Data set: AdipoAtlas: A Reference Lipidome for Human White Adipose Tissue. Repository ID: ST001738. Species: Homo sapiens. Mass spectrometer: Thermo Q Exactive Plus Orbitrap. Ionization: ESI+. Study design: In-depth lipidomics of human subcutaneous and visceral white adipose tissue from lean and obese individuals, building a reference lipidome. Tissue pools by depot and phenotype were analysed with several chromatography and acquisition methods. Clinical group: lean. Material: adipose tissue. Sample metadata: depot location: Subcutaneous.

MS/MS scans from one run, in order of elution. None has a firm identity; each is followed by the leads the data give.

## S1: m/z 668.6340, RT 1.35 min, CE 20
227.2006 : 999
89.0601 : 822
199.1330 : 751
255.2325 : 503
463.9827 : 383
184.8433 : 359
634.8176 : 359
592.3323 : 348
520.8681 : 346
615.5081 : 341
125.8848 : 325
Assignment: A weak lead: CE 18:1, C45H78O2, [M+NH4]+. Some main peaks are unassigned, so the spectrum may be mixed.

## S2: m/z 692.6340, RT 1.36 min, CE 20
71.0743 : 999
73.0292 : 162 C3H5O2+
71.0776 : 140
59.0501 : 118 C3H7O+
133.0861 : 109
89.0606 : 72
599.6375 : 67
334.1416 : 65
196.8727 : 60
430.2615 : 60
66.9910 : 50
Assignment: Ion formula probably C47H82NO2+. A better scan would help confirm this.

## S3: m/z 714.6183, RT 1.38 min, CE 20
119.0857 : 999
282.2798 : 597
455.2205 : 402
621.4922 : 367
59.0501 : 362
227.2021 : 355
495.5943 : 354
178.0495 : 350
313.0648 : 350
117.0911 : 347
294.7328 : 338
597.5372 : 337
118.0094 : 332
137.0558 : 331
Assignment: Ion formula probably C49H80NO2+. A better scan would help confirm this.

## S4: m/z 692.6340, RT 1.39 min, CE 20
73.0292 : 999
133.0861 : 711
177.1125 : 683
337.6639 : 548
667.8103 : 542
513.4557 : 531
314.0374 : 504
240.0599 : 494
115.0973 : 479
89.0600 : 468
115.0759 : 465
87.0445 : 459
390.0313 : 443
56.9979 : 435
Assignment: Ion formula probably C47H82NO2+. A better scan would help confirm this. Some main peaks are unassigned, so the spectrum may be mixed.

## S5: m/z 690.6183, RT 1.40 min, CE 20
71.0715 : 999
71.0760 : 679
71.0788 : 312
89.0603 : 299
133.0860 : 251
255.2322 : 201 C16H31O2+
259.1699 : 196 C17H23O2+
256.2353 : 150
73.0291 : 136 C3H5O2+
177.1124 : 125
171.1381 : 116 C10H19O2+
399.7043 : 110
296.0665 : 103
593.8673 : 101
Assignment: Ion formula probably C47H80NO2+. A better scan would help confirm this.

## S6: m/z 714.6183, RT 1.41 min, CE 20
119.0859 : 999 C9H11+
101.0606 : 936 C5H9O2+
622.4166 : 781
509.5468 : 758
157.1223 : 719
Assignment: Ion formula probably C47H81NNaO2+. This ion alone may not settle the call.

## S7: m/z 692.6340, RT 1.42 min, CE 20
133.0862 : 999
73.0293 : 890 C3H5O2+
89.0603 : 796
114.8829 : 688
59.0500 : 621 C3H7O+
199.2513 : 474
Assignment: Ion formula probably C47H82NO2+. A better scan would help confirm this.

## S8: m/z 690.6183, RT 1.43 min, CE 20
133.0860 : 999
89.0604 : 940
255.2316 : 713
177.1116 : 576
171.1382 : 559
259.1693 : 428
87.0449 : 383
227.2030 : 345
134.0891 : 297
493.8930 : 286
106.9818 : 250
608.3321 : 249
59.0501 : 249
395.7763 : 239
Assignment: Ion formula probably C47H80NO2+. A better scan would help confirm this. Some main peaks are unassigned, so the spectrum may be mixed.
